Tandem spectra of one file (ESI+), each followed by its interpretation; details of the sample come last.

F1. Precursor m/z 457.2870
• 115.964: 7
• 289.099: 14 [C16H18O3P+]
• 345.162: 31 [C20H26O3P+]
• 401.224: 100 [C24H34O3P+ (loss of C4H8)]
• 402.226: 12
• 457.283: 5 [C28H42O3P+ (precursor)]
-> Tentative composition C28H42O3P+. (p = 0.71). tR 8.6 min.
Ranked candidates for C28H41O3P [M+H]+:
- 0.27 CC(C)(C)c1cc(C(C)(C)C)c2op(O)oc3c(C(C)(C)C)cc(C(C)(C)C)cc3c2c1
- 0.73 something else

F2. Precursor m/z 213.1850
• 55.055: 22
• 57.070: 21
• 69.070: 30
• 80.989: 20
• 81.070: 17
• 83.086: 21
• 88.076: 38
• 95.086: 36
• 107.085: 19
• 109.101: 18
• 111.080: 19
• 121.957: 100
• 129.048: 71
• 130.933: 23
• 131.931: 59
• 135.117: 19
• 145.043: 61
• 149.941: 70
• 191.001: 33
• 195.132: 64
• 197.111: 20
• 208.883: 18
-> Composition C13H25O2+; not identified further. A better scan would help confirm this. Some main peaks are unassigned, so the spectrum may be mixed. tR 8.3 min.

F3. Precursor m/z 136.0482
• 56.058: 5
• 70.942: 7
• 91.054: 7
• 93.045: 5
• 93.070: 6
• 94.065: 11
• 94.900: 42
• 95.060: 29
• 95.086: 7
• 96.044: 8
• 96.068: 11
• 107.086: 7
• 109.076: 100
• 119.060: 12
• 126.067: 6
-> Composition C4H7N3NaO+; not identified further. Another ion of the same compound would help confirm this. tR 8.8 min.

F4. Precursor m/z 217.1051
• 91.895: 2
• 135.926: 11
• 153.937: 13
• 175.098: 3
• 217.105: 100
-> Reads as inorganic or metal-containing ion. A better scan would help confirm this. (p = 0.78). tR 8.5 min.

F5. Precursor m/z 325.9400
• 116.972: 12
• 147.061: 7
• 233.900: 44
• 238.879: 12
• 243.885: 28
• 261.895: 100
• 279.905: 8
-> Reads as inorganic or metal-containing ion. (p = 0.80). tR 11.5 min.

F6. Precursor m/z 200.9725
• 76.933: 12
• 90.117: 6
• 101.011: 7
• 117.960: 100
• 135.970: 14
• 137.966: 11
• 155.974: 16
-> Reads as inorganic or metal-containing ion. (p = 0.80). tR 8.4 min.

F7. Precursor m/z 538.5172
• 131.137: 5
• 264.268: 64 [C18H34N+]
• 281.296: 25
• 282.279: 100 [C18H36NO+]
• 283.282: 35
• 299.305: 21
• 300.308: 5
• 450.965: 5
-> A weak lead: Cer 34:1;O2, C34H67NO3, [M+H]+. (p = 0.68). tR 10.4 min.

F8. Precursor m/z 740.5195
• 57.070: 11 [C4H9+]
• 81.070: 4 [C6H9+]
• 83.086: 5 [C6H11+]
• 95.085: 12 [C7H11+]
• 120.966: 87
• 164.008: 100 [C2H8NNaO4P+]
• 577.518: 6 [C35H70NaO4+]
• 599.504: 5
-> C39H76NNaO8P+; most likely C39H76NO8P as [M+Na]+. No structure assigned. Class: Glycerophospholipids. (p = 0.87). tR 11.8 min.

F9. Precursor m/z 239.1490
• 69.903: 6
• 89.060: 100 [C4H9O2+]
• 133.086: 28 [C6H13O3+]
• 180.039: 24
-> Tentatively pentaethylene glycol, OCCOCCOCCOCCOCCO (C10H22O6, [M+H]+). (p = 0.65). tR 11.7 min.
Ranked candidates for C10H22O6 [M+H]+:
- 0.65 pentaethylene glycol, OCCOCCOCCOCCOCCO
- 0.35 something else

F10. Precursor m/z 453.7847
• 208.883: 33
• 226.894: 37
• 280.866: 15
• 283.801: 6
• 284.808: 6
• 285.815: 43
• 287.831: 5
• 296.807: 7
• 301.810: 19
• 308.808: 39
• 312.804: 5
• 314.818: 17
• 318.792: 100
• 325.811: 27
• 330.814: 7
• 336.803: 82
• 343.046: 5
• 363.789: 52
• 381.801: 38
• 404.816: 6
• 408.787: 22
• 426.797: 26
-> Reads as inorganic or metal-containing ion. (p = 0.80). tR 11.7 min.

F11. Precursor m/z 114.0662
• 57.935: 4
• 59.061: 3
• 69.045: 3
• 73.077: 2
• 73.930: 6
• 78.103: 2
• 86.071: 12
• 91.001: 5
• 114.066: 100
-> C4H8N3O+; most likely C4H7N3O as [M+H]+. No structure assigned. tR 11.3 min.

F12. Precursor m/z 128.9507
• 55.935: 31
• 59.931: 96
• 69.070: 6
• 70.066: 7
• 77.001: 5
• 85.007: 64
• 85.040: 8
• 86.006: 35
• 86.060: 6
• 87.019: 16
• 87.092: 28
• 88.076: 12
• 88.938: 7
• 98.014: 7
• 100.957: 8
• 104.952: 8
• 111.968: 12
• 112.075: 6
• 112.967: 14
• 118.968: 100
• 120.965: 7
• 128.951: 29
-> Reads as inorganic or metal-containing ion. (p = 0.80). tR 8.8 min.

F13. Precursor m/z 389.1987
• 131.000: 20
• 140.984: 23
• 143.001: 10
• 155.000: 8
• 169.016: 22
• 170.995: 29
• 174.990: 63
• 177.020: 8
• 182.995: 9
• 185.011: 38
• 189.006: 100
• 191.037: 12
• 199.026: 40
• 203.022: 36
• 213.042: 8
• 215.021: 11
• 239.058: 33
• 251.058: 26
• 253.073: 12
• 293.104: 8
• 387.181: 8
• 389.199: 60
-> Reads as metal adduct ion. (p = 0.86). tR 8.3 min.

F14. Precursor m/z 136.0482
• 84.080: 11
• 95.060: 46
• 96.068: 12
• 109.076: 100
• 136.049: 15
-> Composition C4H7N3NaO+; not identified further. Another ion of the same compound would help confirm this. tR 11.6 min.

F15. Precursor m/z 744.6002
• 252.270: 13 [C17H34N+]
• 264.269: 100 [C18H34N+]
• 265.273: 14
• 282.281: 10
• 546.525: 7 [C36H68NO2+]
-> C42H82NO9+; most likely C42H81NO9 as [M+H]+. No structure assigned. Class: Sphingolipids. A better scan would help confirm this. (p = 0.86). tR 9.9 min.

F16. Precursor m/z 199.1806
• 72.045: 4 [C3H6NO+]
• 74.097: 100 [C4H12N+]
• 100.076: 29 [C5H10NO+ (loss of C6H13N)]
• 117.960: 6
• 158.154: 6 [C9H20NO+ (loss of C2H3N)]
• 199.181: 31 [C11H23N2O+ (precursor)]
-> C11H23N2O+; most likely C11H22N2O as [M+H]+. No structure assigned. (p = 0.82). tR 9.4 min.
Ranked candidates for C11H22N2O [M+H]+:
- 0.36 3-cyclohexyl-1,1-diethylurea, CCN(CC)C(=O)NC1CCCCC1
- 0.64 something else

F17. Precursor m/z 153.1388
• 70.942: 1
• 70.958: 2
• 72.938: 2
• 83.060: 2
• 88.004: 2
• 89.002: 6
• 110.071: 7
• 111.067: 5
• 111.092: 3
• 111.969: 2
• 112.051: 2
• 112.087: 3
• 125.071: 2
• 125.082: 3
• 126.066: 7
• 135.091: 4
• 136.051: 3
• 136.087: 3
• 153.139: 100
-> Composition C9H17N2+; not identified further. Another ion of the same compound would help confirm this. tR 9.3 min.

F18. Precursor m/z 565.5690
• 209.117: 8
• 210.121: 6
• 237.113: 6
• 238.117: 5
• 281.295: 25 [C18H37N2+]
• 282.279: 99 [C18H36NO+]
• 283.282: 6
• 299.305: 21 [C18H39N2O+]
• 309.326: 26
• 310.310: 100 [C20H40NO+]
• 311.313: 17
• 327.338: 16 [C20H43N2O+]
• 400.674: 5
-> [M+H]+ of C36H72N2O2; probably N-[2-(hexadecanoylamino)ethyl]octadecanamide, CCCCCCCCCCCCCCCCCC(=O)NCCNC(=O)CCCCCCCCCCCCCCC or a near isomer. Class: Fatty Acyls. (p = 0.73). tR 10.3 min.
Ranked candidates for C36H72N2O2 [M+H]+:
- 0.73 N-[2-(hexadecanoylamino)ethyl]octadecanamide, CCCCCCCCCCCCCCCCCC(=O)NCCNC(=O)CCCCCCCCCCCCCCC
- 0.27 something else

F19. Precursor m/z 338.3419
• 57.070: 6 [C4H9+]
• 69.070: 15 [C5H9+]
• 72.081: 4 [C4H10N+]
• 81.070: 3 [C6H9+]
• 83.086: 6 [C6H11+]
• 95.086: 9 [C7H11+]
• 97.101: 4 [C7H13+]
• 135.117: 4 [C10H15+]
• 338.342: 100 [C22H44NO+ (precursor)]
-> C22H44NO+; most likely C22H43NO as [M+H]+. No structure assigned. (p = 0.92). tR 9.3 min.

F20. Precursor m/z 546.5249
• 82.065: 8 [C5H8N+]
• 250.253: 7 [C17H32N+]
• 262.253: 100 [C18H32N+]
• 263.257: 11
• 264.270: 8 [C18H34N+]
• 280.263: 11 [C18H34NO+]
-> A weak lead: Cer 36:2;O2, C36H69NO3, [M+H-H2O]+. (p = 0.67). tR 10.4 min.

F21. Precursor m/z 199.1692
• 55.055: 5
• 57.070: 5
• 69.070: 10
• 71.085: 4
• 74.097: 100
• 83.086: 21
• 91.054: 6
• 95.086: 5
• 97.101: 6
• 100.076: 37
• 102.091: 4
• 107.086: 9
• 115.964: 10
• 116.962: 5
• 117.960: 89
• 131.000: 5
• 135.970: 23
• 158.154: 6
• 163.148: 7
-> C12H23O2+; most likely C12H22O2 as [M+H]+. No structure assigned. Some main peaks are unassigned, so the spectrum may be mixed. tR 8.4 min.

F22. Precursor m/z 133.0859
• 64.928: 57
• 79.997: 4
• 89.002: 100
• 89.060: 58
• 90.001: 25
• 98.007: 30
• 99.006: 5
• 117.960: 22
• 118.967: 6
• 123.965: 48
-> Composition C6H13O3+; not identified further. May be an in-source fragment. Some main peaks are unassigned, so the spectrum may be mixed. tR 11.7 min.

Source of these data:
Sample origin: Mus musculus
Instrument: Q Exactive
Preparation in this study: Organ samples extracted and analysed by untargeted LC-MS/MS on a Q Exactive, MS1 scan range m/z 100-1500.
Sex: female
Title: ABX 3D Mouse Plates 22-28
Keywords: 3DMouse
